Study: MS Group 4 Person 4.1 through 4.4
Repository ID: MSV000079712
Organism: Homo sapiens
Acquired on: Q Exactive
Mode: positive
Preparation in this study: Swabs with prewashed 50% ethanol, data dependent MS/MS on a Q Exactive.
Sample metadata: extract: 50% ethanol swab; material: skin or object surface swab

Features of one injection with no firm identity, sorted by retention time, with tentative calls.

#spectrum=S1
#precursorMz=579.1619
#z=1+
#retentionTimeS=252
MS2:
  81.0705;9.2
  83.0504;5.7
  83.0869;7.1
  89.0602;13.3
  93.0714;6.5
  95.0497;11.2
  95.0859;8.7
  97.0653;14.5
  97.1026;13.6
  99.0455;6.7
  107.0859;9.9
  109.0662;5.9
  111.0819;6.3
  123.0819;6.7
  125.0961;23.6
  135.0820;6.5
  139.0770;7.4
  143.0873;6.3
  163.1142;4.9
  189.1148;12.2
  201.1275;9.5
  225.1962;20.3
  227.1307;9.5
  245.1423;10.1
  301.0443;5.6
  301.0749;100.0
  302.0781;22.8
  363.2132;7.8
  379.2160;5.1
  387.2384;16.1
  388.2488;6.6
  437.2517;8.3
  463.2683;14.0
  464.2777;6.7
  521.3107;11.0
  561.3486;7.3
The ion is C36H30NaO2P2+. This ion alone may not settle the call.

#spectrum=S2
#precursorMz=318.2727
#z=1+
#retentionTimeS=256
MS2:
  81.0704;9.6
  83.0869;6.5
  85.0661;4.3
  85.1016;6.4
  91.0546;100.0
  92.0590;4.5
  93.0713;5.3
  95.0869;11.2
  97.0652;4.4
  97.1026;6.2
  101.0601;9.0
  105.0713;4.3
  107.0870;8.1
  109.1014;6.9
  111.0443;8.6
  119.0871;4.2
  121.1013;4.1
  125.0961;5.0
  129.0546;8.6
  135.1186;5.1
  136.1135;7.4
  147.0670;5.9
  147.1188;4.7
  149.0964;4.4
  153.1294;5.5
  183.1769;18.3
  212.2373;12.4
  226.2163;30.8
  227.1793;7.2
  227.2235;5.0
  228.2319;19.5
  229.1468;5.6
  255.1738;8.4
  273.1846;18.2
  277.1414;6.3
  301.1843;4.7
Fragments with one fitting formula: 111.0443 C6H7O2+, 109.1014 C8H13+, 101.0601 C5H9O2+, 91.0546 C7H7+, 85.1016 C6H13+, 81.0704 C6H9+. Often a marker: 91.0546 (benzyl or tropylium); isomers are possible.

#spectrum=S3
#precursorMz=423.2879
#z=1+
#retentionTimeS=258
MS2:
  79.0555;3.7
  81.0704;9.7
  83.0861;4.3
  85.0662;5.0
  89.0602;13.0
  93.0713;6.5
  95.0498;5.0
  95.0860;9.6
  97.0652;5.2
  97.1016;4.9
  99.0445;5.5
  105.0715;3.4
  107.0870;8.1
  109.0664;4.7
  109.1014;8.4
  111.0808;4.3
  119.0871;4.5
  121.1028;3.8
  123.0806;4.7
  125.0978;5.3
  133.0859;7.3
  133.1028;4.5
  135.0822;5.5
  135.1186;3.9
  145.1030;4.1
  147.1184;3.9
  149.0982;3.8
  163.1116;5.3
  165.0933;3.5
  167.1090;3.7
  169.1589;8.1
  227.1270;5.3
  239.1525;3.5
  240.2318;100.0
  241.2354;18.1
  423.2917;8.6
Ion formula probably C28H39O3+. This spectrum alone may not be enough to confirm it. Some main peaks are unassigned, so the spectrum may be mixed.

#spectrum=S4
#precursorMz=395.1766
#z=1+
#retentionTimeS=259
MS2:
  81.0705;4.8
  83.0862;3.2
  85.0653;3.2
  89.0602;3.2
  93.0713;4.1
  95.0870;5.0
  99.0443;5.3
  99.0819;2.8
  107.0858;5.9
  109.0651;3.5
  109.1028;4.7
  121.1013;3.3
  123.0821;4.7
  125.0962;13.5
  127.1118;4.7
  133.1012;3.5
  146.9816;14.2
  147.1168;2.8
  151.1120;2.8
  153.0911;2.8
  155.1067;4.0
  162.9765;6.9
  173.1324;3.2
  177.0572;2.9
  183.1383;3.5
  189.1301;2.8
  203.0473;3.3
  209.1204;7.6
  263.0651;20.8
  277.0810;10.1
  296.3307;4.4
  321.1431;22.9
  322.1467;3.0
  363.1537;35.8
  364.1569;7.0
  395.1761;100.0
Fragments with one fitting formula: 173.1324 C13H17+, 155.1067 C9H15O2+, 151.1120 C10H15O+, 147.1168 C11H15+, 127.1118 C8H15O+, 125.0962 C8H13O+, 121.1013 C9H13+, 109.0651 C7H9O+, 107.0858 C8H11+, 99.0443 C5H7O2+, 89.0602 C4H9O2+, 85.0653 C5H9O+, 83.0862 C6H11+, 81.0705 C6H9+.

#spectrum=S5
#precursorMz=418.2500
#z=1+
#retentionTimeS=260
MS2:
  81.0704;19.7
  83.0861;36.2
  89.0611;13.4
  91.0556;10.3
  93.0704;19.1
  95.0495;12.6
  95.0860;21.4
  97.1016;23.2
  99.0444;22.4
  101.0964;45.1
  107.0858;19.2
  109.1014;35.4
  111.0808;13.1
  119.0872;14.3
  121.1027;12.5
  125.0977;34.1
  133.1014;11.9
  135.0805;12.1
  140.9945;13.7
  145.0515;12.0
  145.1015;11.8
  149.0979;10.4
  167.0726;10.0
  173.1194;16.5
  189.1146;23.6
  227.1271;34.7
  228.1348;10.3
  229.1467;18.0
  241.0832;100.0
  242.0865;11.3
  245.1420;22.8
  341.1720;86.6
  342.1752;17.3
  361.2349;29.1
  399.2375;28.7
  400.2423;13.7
Fragments with one fitting formula: 145.1015 C11H13+, 135.0805 C9H11O+, 111.0808 C7H11O+, 109.1014 C8H13+, 107.0858 C8H11+, 101.0964 C6H13O+, 99.0444 C5H7O2+, 97.1016 C7H13+, 95.0860 C7H11+, 95.0495 C6H7O+, 93.0704 C7H9+, 83.0861 C6H11+, 81.0704 C6H9+.

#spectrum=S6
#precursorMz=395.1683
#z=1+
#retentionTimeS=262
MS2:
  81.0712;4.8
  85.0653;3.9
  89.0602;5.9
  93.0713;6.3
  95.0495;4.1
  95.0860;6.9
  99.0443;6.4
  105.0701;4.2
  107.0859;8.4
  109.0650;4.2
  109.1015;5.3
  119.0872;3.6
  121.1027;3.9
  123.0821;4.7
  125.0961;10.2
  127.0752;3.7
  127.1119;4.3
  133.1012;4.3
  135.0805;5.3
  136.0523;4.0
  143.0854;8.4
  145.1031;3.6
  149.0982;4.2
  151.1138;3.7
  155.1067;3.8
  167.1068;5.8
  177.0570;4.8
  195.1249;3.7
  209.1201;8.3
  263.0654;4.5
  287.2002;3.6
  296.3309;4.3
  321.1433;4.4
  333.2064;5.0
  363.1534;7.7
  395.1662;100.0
Ion formula probably C18H28NaO8+. This ion alone may not settle the call.

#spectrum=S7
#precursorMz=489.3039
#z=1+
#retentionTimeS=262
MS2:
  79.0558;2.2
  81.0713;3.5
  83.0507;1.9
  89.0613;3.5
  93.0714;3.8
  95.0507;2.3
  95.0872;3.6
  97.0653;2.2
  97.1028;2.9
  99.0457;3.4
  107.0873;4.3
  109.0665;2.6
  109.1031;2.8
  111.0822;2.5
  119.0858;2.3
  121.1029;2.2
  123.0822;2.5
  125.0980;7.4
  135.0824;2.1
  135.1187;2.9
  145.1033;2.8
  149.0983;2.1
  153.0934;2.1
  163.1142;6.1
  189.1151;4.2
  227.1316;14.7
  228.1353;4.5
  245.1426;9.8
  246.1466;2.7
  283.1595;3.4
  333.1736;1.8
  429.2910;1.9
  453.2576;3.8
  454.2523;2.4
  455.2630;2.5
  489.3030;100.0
Fragments with one fitting formula: 119.0858 C9H11+, 97.0653 C6H9O+.

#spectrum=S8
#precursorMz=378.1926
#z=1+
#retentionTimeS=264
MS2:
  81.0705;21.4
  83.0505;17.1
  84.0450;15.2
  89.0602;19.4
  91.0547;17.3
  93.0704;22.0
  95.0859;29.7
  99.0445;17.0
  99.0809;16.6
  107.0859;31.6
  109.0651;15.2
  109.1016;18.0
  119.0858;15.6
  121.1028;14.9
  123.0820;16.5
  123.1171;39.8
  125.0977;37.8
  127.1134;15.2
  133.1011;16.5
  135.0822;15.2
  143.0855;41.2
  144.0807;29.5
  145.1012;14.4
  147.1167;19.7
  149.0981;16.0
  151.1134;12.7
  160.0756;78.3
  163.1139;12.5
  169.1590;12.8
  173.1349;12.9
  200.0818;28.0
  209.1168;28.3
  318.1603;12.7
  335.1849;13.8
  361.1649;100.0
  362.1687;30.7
Candidate ion formulas, none certain: C20H28NO6+ 0.20. Fragments with one fitting formula: 169.1590 C11H21O+, 147.1167 C11H15+, 145.1012 C11H13+, 144.0807 C10H10N+, 143.0855 C11H11+, 123.1171 C9H15+, 119.0858 C9H11+, 109.1016 C8H13+, 109.0651 C7H9O+, 107.0859 C8H11+, 99.0809 C6H11O+, 99.0445 C5H7O2+, 95.0859 C7H11+, 93.0704 C7H9+, 91.0547 C7H7+, 89.0602 C4H9O2+, 84.0450 C4H6NO+, 81.0705 C6H9+. Often a marker: 91.0547 (benzyl or tropylium), 89.0602 (polyethylene glycol unit), 84.0450 (glutamate or glutamine fragment); isomers are possible.

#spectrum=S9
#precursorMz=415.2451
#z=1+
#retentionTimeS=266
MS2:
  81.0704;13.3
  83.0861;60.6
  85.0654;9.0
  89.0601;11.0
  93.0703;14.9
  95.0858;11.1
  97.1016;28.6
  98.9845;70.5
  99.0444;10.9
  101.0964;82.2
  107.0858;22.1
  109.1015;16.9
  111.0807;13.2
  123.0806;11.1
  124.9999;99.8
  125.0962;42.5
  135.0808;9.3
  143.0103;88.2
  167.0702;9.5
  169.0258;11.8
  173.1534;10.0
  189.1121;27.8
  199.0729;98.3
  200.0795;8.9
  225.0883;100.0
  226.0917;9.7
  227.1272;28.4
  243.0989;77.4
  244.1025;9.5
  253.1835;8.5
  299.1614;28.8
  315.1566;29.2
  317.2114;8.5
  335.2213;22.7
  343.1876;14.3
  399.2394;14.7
[M+H]+ of C18H39O8P; probably bis(2-butoxyethyl) 2-(3-hydroxybutoxy)ethyl phosphate, CCCCOCCOP(=O)(OCCOCCCC)OCCOCCC(C)O or a near isomer. Class: Organic phosphoric acids and derivatives. Confidence 0.78.
Peak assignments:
81.0704: C6H9+
83.0861: C6H11+
85.0654: C5H9O+
89.0601: C4H9O2+
93.0703: C7H9+
95.0858: C7H11+
97.1016: C7H13+
98.9845: H4O4P+
99.0444: C5H7O2+
101.0964: C6H13O+
107.0858: C8H11+
109.1015: C8H13+
111.0807: C7H11O+
123.0806: C8H11O+
124.9999: C2H6O4P+
125.0962: C8H13O+
135.0808: C9H11O+
143.0103: C2H8O5P+
167.0702: C9H11O3+
169.0258: C4H10O5P+
173.1534: C10H21O2+
189.1121: C9H17O4+
199.0729: C6H16O5P+
225.0883: C8H18O5P+
227.1272: C12H19O4+
243.0989: C8H20O6P+
299.1614: C12H28O6P+
315.1566: C12H28O7P+
343.1876: C14H32O7P+ loss of C4H8O
Possible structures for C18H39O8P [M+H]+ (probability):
bis(2-butoxyethyl) 2-(3-hydroxybutoxy)ethyl phosphate, CCCCOCCOP(=O)(OCCOCCCC)OCCOCCC(C)O: 18%
bis(2-butoxyethyl) 2-(4-hydroxybutoxy)ethyl phosphate, CCCCOCCOP(=O)(OCCOCCCC)OCCOCCCCO: 11%
not listed: 71%

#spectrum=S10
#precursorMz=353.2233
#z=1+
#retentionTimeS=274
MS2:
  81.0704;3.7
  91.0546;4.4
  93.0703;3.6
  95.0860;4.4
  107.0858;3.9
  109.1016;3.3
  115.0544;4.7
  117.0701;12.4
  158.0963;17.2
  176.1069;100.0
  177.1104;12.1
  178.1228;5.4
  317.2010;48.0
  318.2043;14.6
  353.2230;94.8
Fragments with one fitting formula: 158.0963 C11H12N+, 117.0701 C9H9+.

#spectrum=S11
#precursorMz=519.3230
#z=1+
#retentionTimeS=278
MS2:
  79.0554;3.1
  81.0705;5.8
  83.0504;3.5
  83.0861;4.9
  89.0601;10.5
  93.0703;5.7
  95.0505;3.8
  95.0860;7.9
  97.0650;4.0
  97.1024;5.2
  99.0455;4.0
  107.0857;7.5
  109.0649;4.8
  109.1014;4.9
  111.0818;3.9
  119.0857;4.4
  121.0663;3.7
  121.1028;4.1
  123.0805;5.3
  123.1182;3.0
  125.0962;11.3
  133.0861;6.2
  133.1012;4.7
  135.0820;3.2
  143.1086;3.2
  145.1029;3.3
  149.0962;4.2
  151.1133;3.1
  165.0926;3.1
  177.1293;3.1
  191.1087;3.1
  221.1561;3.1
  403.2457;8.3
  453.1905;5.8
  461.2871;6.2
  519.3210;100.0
Fragments with one fitting formula: 149.0962 C10H13O+, 125.0962 C8H13O+, 123.0805 C8H11O+, 119.0857 C9H11+, 109.1014 C8H13+, 109.0649 C7H9O+, 107.0857 C8H11+, 97.0650 C6H9O+, 95.0860 C7H11+, 93.0703 C7H9+, 89.0601 C4H9O2+, 83.0861 C6H11+, 81.0705 C6H9+. Often a marker: 89.0601 (polyethylene glycol unit); isomers are possible.

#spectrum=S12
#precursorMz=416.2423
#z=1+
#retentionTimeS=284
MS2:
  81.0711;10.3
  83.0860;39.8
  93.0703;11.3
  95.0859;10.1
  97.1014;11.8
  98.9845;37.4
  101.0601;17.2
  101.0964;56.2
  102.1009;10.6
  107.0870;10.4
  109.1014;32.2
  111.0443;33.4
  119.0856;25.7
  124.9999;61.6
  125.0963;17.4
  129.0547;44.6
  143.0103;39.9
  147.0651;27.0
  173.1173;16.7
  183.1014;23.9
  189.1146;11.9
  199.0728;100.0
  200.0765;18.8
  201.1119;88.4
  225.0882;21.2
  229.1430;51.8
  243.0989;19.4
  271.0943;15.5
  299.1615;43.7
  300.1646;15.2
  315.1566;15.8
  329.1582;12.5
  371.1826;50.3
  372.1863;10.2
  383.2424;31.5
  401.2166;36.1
Fragments with one fitting formula: 129.0547 C6H9O3+, 125.0963 C8H13O+, 119.0856 C9H11+, 111.0443 C6H7O2+, 109.1014 C8H13+, 101.0964 C6H13O+, 101.0601 C5H9O2+, 97.1014 C7H13+, 95.0859 C7H11+, 93.0703 C7H9+, 83.0860 C6H11+.

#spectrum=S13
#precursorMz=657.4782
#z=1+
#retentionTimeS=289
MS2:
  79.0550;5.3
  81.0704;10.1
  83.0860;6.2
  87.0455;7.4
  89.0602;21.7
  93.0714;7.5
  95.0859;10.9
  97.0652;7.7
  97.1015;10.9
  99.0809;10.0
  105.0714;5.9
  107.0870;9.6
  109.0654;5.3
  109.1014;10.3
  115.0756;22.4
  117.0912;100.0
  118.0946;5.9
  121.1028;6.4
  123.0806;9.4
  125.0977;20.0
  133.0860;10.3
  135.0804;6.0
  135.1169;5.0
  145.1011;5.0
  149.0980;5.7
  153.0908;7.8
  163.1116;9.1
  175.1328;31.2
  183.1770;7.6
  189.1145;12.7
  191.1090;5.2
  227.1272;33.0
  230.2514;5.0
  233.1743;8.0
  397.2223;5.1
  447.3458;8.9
Ion formula probably C33H69O12+. This ion alone may not settle the call. Confidence 0.77.
Peak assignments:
79.0550: C6H7+
81.0704: C6H9+
83.0860: C6H11+
89.0602: C4H9O2+
95.0859: C7H11+
97.0652: C6H9O+
97.1015: C7H13+
99.0809: C6H11O+
109.0654: C7H9O+
109.1014: C8H13+
115.0756: C6H11O2+
117.0912: C6H13O2+
123.0806: C8H11O+
135.0804: C9H11O+
135.1169: C10H15+
145.1011: C11H13+
153.0908: C9H13O2+
163.1116: C11H15O+
175.1328: C9H19O3+
227.1272: C12H19O4+
233.1743: C12H25O4+

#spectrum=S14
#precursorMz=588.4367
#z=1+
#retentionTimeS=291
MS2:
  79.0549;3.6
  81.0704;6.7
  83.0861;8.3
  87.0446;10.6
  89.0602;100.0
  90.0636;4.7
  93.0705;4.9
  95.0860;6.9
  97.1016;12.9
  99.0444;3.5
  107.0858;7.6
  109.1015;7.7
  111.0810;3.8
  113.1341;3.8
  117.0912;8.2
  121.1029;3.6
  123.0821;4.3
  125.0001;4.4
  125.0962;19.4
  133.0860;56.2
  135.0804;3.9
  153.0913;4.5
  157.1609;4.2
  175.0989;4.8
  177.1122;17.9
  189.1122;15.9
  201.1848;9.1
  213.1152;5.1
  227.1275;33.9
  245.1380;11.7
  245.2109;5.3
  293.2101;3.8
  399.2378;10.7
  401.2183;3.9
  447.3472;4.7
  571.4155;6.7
Fragments with one fitting formula: 125.0962 C8H13O+, 117.0912 C6H13O2+, 109.1015 C8H13+, 107.0858 C8H11+, 97.1016 C7H13+, 95.0860 C7H11+, 89.0602 C4H9O2+, 87.0446 C4H7O2+, 83.0861 C6H11+, 81.0704 C6H9+. Often a marker: 89.0602 (polyethylene glycol unit); isomers are possible.

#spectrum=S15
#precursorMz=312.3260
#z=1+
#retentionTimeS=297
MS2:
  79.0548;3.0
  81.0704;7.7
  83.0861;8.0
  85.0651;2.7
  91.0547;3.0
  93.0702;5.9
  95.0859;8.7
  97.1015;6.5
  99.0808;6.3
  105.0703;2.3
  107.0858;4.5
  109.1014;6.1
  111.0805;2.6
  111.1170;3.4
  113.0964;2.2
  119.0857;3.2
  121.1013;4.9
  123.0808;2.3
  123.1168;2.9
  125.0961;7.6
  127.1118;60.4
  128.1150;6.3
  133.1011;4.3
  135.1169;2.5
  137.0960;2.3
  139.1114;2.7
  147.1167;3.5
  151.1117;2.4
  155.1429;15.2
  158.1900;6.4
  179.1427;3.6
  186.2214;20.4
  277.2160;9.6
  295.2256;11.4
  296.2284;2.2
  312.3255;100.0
Ion formula probably C20H42NO+. May be an in-source fragment. Confidence 0.76.
Peak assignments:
79.0548: C6H7+
81.0704: C6H9+
83.0861: C6H11+
85.0651: C5H9O+
93.0702: C7H9+
95.0859: C7H11+
97.1015: C7H13+
99.0808: C6H11O+
107.0858: C8H11+
109.1014: C8H13+
111.0805: C7H11O+
111.1170: C8H15+
121.1013: C9H13+
123.1168: C9H15+
125.0961: C8H13O+
127.1118: C8H15O+
135.1169: C10H15+
139.1114: C9H15O+
155.1429: C10H19O+
158.1900: C10H24N+
186.2214: C12H28N+
312.3255: C20H42NO+ (precursor)
